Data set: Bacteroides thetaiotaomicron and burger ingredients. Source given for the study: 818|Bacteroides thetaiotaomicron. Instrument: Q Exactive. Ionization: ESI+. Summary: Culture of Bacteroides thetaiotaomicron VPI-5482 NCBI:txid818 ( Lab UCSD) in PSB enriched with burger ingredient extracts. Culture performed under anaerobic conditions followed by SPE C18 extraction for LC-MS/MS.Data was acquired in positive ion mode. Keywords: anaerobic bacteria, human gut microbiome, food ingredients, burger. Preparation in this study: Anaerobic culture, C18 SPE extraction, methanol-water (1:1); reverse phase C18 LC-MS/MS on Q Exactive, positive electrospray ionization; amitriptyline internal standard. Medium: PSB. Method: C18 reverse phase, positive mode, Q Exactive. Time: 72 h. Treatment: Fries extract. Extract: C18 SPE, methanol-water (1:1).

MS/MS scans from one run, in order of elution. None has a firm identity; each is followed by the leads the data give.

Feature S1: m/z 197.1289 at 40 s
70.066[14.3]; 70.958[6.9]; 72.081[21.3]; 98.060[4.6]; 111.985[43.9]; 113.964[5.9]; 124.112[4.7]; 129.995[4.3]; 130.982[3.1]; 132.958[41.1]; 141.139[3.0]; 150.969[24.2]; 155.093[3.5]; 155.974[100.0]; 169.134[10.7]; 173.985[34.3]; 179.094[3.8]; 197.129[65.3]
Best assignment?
Ion formula probably C10H17N2O2+. May be an in-source fragment. Some main peaks are unassigned, so the spectrum may be mixed.

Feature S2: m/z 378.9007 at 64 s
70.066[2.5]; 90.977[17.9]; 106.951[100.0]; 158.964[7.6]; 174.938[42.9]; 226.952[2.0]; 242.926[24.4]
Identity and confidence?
Likely inorganic or metal-containing ion. (p = 0.80)

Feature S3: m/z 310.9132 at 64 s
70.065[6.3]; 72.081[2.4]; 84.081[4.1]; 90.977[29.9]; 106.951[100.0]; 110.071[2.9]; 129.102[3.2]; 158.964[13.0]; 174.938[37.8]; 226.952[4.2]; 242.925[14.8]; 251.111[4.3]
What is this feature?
Likely inorganic or metal-containing ion. (p = 0.80)

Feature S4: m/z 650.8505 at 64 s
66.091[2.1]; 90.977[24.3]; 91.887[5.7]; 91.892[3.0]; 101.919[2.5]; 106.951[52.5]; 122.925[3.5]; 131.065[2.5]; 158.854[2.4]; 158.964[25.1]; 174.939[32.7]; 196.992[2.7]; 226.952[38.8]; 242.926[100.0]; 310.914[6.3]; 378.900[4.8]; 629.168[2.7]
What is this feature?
Likely inorganic or metal-containing ion. (p = 0.80)

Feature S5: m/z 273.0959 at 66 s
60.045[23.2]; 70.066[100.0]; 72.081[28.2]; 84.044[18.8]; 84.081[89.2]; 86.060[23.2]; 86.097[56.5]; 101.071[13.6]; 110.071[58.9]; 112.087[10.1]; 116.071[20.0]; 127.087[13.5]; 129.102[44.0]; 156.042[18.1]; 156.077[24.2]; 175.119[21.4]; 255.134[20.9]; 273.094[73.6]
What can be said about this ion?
Neutral losses: H3PO4 to 175.119. Small ions: 127.087 C6H11N2O+, 116.071 C5H10NO2+, 112.087 C5H10N3+, 110.071 C5H8N3+, 101.071 C4H9N2O+, 86.097 C5H12N+, 86.060 C4H8NO+, 84.081 C5H10N+, 84.044 C4H6NO+, 72.081 C4H10N+, 70.066 C4H8N+, 60.045 C2H6NO+. Often a marker: 110.071 (histidine immonium), 86.097 (leucine or isoleucine immonium), 84.081 (lysine or pipecolate immonium); isomers are possible. Formula: undetermined. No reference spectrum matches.

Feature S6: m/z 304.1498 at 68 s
70.066[33.7] "C4H8N+"; 72.081[9.3] "C4H10N+"; 84.045[6.3] "C4H6NO+"; 84.081[17.7] "C5H10N+"; 86.060[6.5] "C4H8NO+"; 86.097[10.4] "C5H12N+"; 110.071[7.9] "C5H8N3+"; 114.055[25.7] "C5H8NO2+ (*CN1CCC1C(=O)O)"; 116.071[5.4] "C5H10NO2+ (*CN1CCC1C(=O)O)"; 120.081[6.7] "C8H10N+"; 129.102[10.4] "C6H13N2O+"; 141.102[8.0] "C7H13N2O+"; 142.086[5.0] "C7H12NO2+"; 157.097[5.5] "C7H13N2O2+"; 185.092[100.0] "C8H13N2O3+"; 196.108[5.2] "C9H14N3O2+"; 245.129[4.8]; 286.140[45.5] "C12H20N3O5+ (loss of H2O)"
Which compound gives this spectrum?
Likely Nicotianamine, NC(CCNC(CCN1CCC1C(=O)O)C(=O)O)C(=O)O (C12H21N3O6, [M+H]+). Likely class: Carboxylic acids and derivatives. (p = 0.72).
Structure candidates for C12H21N3O6 [M+H]+, most likely first: Nicotianamine, NC(CCNC(CCN1CCC1C(=O)O)C(=O)O)C(=O)O 0.72; other 0.28

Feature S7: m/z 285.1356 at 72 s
70.066[42.9] "C4H8N+"; 72.081[8.7] "C4H10N+"; 83.061[3.1] "C4H7N2+"; 84.045[4.2] "C4H6NO+"; 84.081[14.0] "C5H10N+"; 86.097[14.1] "C5H12N+"; 110.071[59.2] "C5H8N3+"; 115.087[3.6] "C5H11N2O+"; 116.071[11.5] "C5H10NO2+"; 120.081[14.9] "C8H10N+"; 127.087[4.3] "C6H11N2O+"; 129.102[8.3]; 166.061[12.2] "C7H8N3O2+"; 212.119[22.0] "C13H14N3+ (loss of C2H3NO2)"; 257.140[11.7] "C14H17N4O+ (loss of CO)"; 267.134[4.1]; 268.108[8.2] "C15H14N3O2+ (loss of NH3)"; 285.135[100.0] "precursor"
Which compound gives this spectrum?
[M+H]+ of C15H16N4O2; a weak lead is CYCLO(-HIS-PHE), O=C1NC(Cc2cnc[nH]2)C(=O)NC1Cc1ccccc1 or something close to it. Likely class: Carboxylic acids and derivatives. (p = 0.52).
Structure candidates, most likely first: CYCLO(-HIS-PHE), O=C1NC(Cc2cnc[nH]2)C(=O)NC1Cc1ccccc1 as [M+H]+ 0.37; Phe-his, NC(Cc1ccccc1)C(=O)NC(Cc1cnc[nH]1)C(=O)O as [M+H-H2O]+ 0.05; other 0.58

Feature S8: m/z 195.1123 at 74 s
70.065[5.0] "C4H8N+"; 72.081[2.5] "C4H10N+"; 84.081[2.8] "C5H10N+"; 86.097[4.1] "C5H12N+"; 87.044[9.6] "C4H7O2+"; 89.060[5.3]; 109.076[9.1] "C6H9N2+ (loss of C4H6O2)"; 124.076[2.1] "C7H10NO+ (loss of C3H5NO)"; 125.071[44.9] "C6H9N2O+ (loss of C4H6O)"; 133.086[1.5]; 149.107[1.8] "C9H13N2+ (loss of CH2O2)"; 152.071[1.7]; 153.066[7.5] "C7H9N2O2+ (loss of C3H6)"; 153.979[2.2]; 163.018[2.1]; 177.103[7.1] "C10H13N2O+ (loss of H2O)"; 178.086[1.6]; 195.113[100.0] "precursor"
What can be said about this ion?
Ion formula probably C10H15N2O2+. (p = 0.69)

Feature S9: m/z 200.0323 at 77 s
56.050[13.4] "C3H6N+"; 74.024[7.3] "C2H4NO2+"; 74.060[20.3] "C3H8NO+"; 84.045[4.4] "C4H6NO+"; 102.055[100.0] "C4H8NO2+ (*CCC(N)C(=O)O)"; 200.032[4.5] "precursor"
What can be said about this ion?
Likely o-phosphohomoserine, NC(CCOP(=O)(O)O)C(=O)O (C4H10NO6P, [M+H]+). (p = 0.75).
Structure candidates for C4H10NO6P [M+H]+, most likely first: o-phosphohomoserine, NC(CCOP(=O)(O)O)C(=O)O 0.75; phosphono (2S)-2-amino-4-hydroxybutanoate, NC(CCO)C(=O)OP(=O)(O)O 0.04; other 0.21

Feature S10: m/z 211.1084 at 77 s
70.065[28.1] "C4H8N+"; 72.081[4.0] "C4H10N+"; 84.081[3.5] "C5H10N+"; 86.060[7.4] "C4H8NO+"; 86.097[5.2] "C5H12N+"; 98.060[3.2] "C5H8NO+"; 110.071[5.1]; 114.055[4.8] "C5H8NO2+ (loss of C5H7NO)"; 120.081[1.6] "C8H10N+ (loss of C2H5NO3)"; 122.096[2.1] "C8H12N+ (loss of C2H3NO3)"; 150.092[2.5] "C9H12NO+ (loss of CH3NO2)"; 156.077[1.8]; 183.113[2.0] "C9H15N2O2+ (loss of CO)"; 183.149[1.8]; 193.098[3.5] "C10H13N2O2+ (loss of H2O)"; 193.134[1.6]; 194.081[1.5] "C10H12NO3+ (loss of NH3)"; 211.108[100.0] "precursor"
Which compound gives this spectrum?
[M+H]+ of C10H14N2O3; a weak lead is Cyclic-Pro-hyp, O=C1C2CC(O)CN2C(=O)C2CCCN12 or something close to it. Likely class: Carboxylic acids and derivatives. (p = 0.53).
Structure candidates for C10H14N2O3 [M+H]+, most likely first: Cyclic-Pro-hyp, O=C1C2CC(O)CN2C(=O)C2CCCN12 0.53; other 0.47

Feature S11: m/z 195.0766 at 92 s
70.065[5.3] "C4H8N+"; 89.060[3.6]; 125.071[100.0] "C6H9N2O+ (loss of C3H2O2)"; 153.066[16.5] "C7H9N2O2+ (loss of C2H2O)"; 195.076[56.6] "precursor"
Which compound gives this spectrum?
[M+H-H2O]+ of C9H12N2O4; a weak lead is O=C(O)CC1NC(=O)C2CCCN2C1=O or something close to it. (p = 0.59).
Structure candidates for C9H12N2O4 [M+H-H2O]+, most likely first: O=C(O)CC1NC(=O)C2CCCN2C1=O 0.59; other 0.41

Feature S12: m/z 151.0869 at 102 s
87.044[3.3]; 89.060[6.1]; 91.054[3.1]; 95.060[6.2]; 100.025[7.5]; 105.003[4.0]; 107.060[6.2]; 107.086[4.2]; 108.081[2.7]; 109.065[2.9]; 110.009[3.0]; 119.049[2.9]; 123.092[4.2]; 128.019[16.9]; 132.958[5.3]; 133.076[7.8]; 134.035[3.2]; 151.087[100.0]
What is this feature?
Ion formula C8H11N2O+; adduct and structure open. May be an in-source fragment.

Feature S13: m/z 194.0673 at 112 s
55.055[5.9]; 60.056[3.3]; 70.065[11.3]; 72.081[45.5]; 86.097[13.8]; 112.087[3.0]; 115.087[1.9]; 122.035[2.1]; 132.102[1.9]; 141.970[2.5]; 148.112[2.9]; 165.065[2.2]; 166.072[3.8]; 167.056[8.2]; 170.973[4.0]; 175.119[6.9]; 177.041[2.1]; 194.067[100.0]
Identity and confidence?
Ion formula C7H8N5O2+; adduct and structure open. This scan alone may not settle the call.

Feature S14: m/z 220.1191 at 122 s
56.050[5.9] "C3H6N+"; 69.070[4.4] "C5H9+"; 72.045[8.8] "C3H6NO+"; 85.065[12.3] "C5H9O+"; 90.055[100.0] "C3H8NO2+"; 98.024[7.8] "C4H4NO2+"; 103.076[6.0] "C5H11O2+"; 116.034[14.6] "C4H6NO3+"; 124.076[11.0] "C7H10NO+ (loss of C2H8O4)"; 136.062[75.6]; 142.087[4.9] "C7H12NO2+ (loss of C2H6O3)"; 161.048[5.9]; 166.087[4.3] "C9H12NO2+ (loss of 3 H2O)"; 178.050[5.3]; 184.097[23.4] "C9H14NO3+ (loss of 2 H2O)"; 185.083[5.9]; 202.108[48.4] "C9H16NO4+ (loss of H2O)"; 220.119[73.0] "precursor"
What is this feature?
[M+H]+ of C9H17NO5; best candidate, uncertain: pantothenic acid, CC(C)(CO)C(O)C(=O)NCCC(=O)O. (p = 0.53).
Structure candidates for C9H17NO5 [M+H]+, most likely first: pantothenic acid, CC(C)(CO)C(O)C(=O)NCCC(=O)O 0.53; 3-[(2,4-dihydroxy-4-methylpentanoyl)amino]propanoic acid, CC(C)(O)CC(O)C(=O)NCCC(=O)O 0.04; other 0.43

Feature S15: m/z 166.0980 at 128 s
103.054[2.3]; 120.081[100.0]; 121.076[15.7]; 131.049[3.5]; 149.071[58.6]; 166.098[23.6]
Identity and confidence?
Ion formula probably C8H12N3O+. This scan alone may not settle the call.

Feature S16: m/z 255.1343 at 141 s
82.065[3.2]; 84.081[11.4] "C5H10N+"; 94.065[7.7] "C6H8N+"; 96.081[2.3]; 120.081[2.2]; 132.081[2.4]; 134.097[5.2] "C9H12N+"; 148.112[78.0] "C10H14N+"; 158.097[15.1] "C11H12N+ (loss of CH7NO4)"; 163.124[3.4]; 175.123[100.0] "C11H15N2+ (loss of CH4O4)"; 176.107[7.3] "C11H14NO+ (loss of CH5NO3)"; 189.102[2.7]; 191.118[2.1]; 192.102[2.1]; 219.113[9.6] "C12H15N2O2+ (loss of 2 H2O)"; 237.124[14.9] "C12H17N2O3+ (loss of H2O)"; 255.134[12.7] "precursor"
Identity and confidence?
Likely pyrraline, NC(CCCCn1c(C=O)ccc1CO)C(=O)O (C12H18N2O4, [M+H]+). Likely class: Carboxylic acids and derivatives. (p = 0.70).
Structure candidates for C12H18N2O4 [M+H]+, most likely first: pyrraline, NC(CCCCn1c(C=O)ccc1CO)C(=O)O 0.70; NC(CCCCc1cc(CO)[nH]c1C=O)C(=O)O 0.04; other 0.26

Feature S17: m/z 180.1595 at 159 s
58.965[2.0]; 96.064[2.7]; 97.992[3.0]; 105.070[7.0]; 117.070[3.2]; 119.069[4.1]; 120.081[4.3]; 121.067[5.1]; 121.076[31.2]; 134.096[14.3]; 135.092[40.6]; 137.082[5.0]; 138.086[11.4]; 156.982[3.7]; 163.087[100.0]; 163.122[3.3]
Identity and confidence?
Formula: undetermined. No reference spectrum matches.

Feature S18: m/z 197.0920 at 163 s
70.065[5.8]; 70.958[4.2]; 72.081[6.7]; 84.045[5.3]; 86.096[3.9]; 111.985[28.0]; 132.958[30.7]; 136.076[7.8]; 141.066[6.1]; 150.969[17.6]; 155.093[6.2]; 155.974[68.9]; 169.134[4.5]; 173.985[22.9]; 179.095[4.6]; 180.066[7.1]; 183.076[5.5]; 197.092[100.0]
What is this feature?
Ion formula probably C9H13N2O3+. May be an in-source fragment. Some main peaks are unassigned, so the spectrum may be mixed.

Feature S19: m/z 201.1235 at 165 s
60.045[35.6] "C2H6NO+"; 86.097[100.0] "C5H12N+"; 87.055[15.7] "C3H7N2O+"; 90.948[27.0]; 114.091[11.5] "C6H12NO+ (loss of C3H5NO2)"; 118.943[22.9]; 126.091[8.2] "C7H12NO+ (loss of C2H5NO2)"; 128.107[19.6] "C7H14NO+ (loss of C2H3NO2)"; 136.953[16.7]; 141.102[12.5] "C7H13N2O+ (loss of C2H4O2)"; 155.118[11.3] "C8H15N2O+ (loss of CH2O2)"; 156.102[12.7] "C8H14NO2+ (loss of CH3NO)"; 158.976[5.4]; 173.129[69.5] "C8H17N2O2+ (loss of CO)"; 177.956[32.3]; 183.113[18.5] "C9H15N2O2+ (loss of H2O)"; 195.967[5.2]; 201.123[81.4] "precursor"
Identity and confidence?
Likely formula C9H16N2O3 ([M+H]+, ion C9H17N2O3+). (p = 0.80).
Structure candidates for C9H16N2O3 [M+H]+, most likely first: CC(C)CC1N=C(O)C(CO)N=C1O 0.41; Cyclo-(Ile-Ser), CCC(C)C1NC(=O)C(CO)NC1=O 0.13; other 0.46

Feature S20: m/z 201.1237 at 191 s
60.045[32.8] "C2H6NO+"; 70.065[6.2] "C4H8N+"; 86.097[100.0] "C5H12N+"; 87.056[13.1] "C3H7N2O+"; 90.948[24.6]; 113.964[4.9]; 114.091[11.0] "C6H12NO+ (loss of C3H5NO2)"; 118.943[19.7]; 128.107[16.0] "C7H14NO+ (loss of C2H3NO2)"; 136.953[13.6]; 141.102[10.4] "C7H13N2O+ (loss of C2H4O2)"; 155.118[11.6] "C8H15N2O+ (loss of CH2O2)"; 156.103[9.4] "C8H14NO2+ (loss of CH3NO)"; 158.977[5.5]; 173.129[56.4] "C8H17N2O2+ (loss of CO)"; 177.956[30.9]; 183.113[15.5] "C9H15N2O2+ (loss of H2O)"; 201.123[62.5] "precursor"
What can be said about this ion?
Likely formula C9H16N2O3 ([M+H]+, ion C9H17N2O3+). (p = 0.80).
Structure candidates for C9H16N2O3 [M+H]+, most likely first: CC(C)CC1N=C(O)C(CO)N=C1O 0.41; Cyclo-(Ile-Ser), CCC(C)C1NC(=O)C(CO)NC1=O 0.13; other 0.46

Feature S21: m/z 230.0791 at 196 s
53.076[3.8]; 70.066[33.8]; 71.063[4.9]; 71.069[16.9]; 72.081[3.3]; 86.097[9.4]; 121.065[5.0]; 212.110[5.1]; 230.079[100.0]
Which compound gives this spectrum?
Ion formula C11H13NNaO3+; adduct and structure open. Another ion of the same compound would help confirm this.

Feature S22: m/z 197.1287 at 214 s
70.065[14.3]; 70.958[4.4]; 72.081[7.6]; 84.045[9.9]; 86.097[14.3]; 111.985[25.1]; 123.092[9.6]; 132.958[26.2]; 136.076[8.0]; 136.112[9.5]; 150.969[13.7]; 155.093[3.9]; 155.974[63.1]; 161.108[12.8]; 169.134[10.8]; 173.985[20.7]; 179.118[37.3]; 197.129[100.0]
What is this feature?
Ion formula C10H17N2O2+; adduct and structure open. This scan alone may not settle the call.

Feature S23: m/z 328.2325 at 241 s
70.066[100.0]; 72.081[18.8]; 74.942[5.6]; 84.081[11.9]; 86.097[18.5]; 89.060[84.9] "C4H9O2+"; 116.070[11.5]; 129.103[11.0]; 133.086[49.8] "C6H13O3+"; 169.134[36.6]; 177.112[19.8] "C8H17O4+"; 183.149[6.8]; 197.128[7.9]; 228.110[6.3]; 231.172[7.0]; 257.924[5.9]; 283.176[79.0] "C12H27O7+ (loss of C2H7N)"
What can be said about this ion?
Ion formula probably C14H34NO7+. This scan alone may not settle the call. (p = 0.52)

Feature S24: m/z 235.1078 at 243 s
60.045[13.4] "C2H6NO+"; 70.065[5.0] "C4H8N+"; 87.055[14.7] "C3H7N2O+"; 91.054[9.8] "C7H7+"; 114.042[2.5]; 120.081[100.0] "C8H10N+"; 144.053[3.2]; 144.081[8.0] "C10H10N+ (loss of C2H5NO3)"; 160.076[10.0] "C10H10NO+ (loss of C2H5NO2)"; 162.091[25.7] "C10H12NO+ (loss of C2H3NO2)"; 172.075[3.3]; 175.086[3.0]; 187.086[3.9]; 189.102[8.1] "C11H13N2O+ (loss of CH2O2)"; 190.085[3.3]; 207.113[53.0] "C11H15N2O2+ (loss of CO)"; 217.097[6.9] "C12H13N2O2+ (loss of H2O)"; 235.107[65.7] "precursor"
Best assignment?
[M+H]+ of C12H14N2O3; a weak lead is CYCLO(-PHE-SER), O=C1NC(Cc2ccccc2)C(=O)NC1CO or something close to it. (p = 0.62).
Structure candidates, most likely first: CYCLO(-PHE-SER), O=C1NC(Cc2ccccc2)C(=O)NC1CO as [M+H]+ 0.62; Ser-phe, NC(CO)C(=O)NC(Cc1ccccc1)C(=O)O as [M+H-H2O]+ 0.06; other 0.32

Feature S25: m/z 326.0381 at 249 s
70.066[17.3] "C4H8N+"; 72.081[10.7]; 84.044[4.6] "C4H6NO+"; 84.081[6.3]; 86.097[11.0]; 110.071[5.0] "C5H8N3+"; 116.071[4.2]; 209.092[5.1]; 232.029[10.1] "C9H6N5OS+ (loss of C2H6O2S)"; 233.037[41.5] "C9H7N5OS+•"; 246.045[12.7] "C10H8N5OS+ (loss of CH4O2S)"; 260.024[13.1] "C10H6N5O2S+ (loss of CH6OS)"; 261.032[28.9] "C10H7N5O2S+•"; 279.025[5.2]; 279.996[7.5] "C9H6N5O2S2+ (loss of C2H6O)"; 295.020[8.2] "C10H9N5O2S2+•"; 308.028[66.6] "C11H10N5O2S2+ (loss of H2O)"; 326.038[100.0] "precursor"
What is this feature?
Likely Urothion, CSc1c(C(O)CO)sc2nc3nc(N)[nH]c(=O)c3nc12 (C11H11N5O3S2, [M+H]+). Likely class: Pteridines and derivatives. (p = 0.76).
Structure candidates for C11H11N5O3S2 [M+H]+, most likely first: Urothion, CSc1c(C(O)CO)sc2nc3nc(N)[nH]c(=O)c3nc12 0.76; other 0.24
